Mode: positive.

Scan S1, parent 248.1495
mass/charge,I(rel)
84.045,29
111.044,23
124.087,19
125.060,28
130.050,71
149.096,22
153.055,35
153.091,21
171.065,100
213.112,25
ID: Tentative composition C11H22NO5+. Retention 123 s.
Peak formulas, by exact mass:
m/z 111.044 C6H7O2+
m/z 125.060 C7H9O2+
m/z 149.096 C10H13O+ (loss of CH9NO4)
m/z 153.055 C8H9O3+ (loss of C3H13NO2)
m/z 153.091 C9H13O2+ (loss of C2H9NO3)
m/z 171.065 C8H11O4+ (loss of C3H11NO)
m/z 213.112 C11H17O4+ (loss of H2O + NH3)

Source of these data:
Sample origin: Homo sapiens
MS platform: Q Exactive
Study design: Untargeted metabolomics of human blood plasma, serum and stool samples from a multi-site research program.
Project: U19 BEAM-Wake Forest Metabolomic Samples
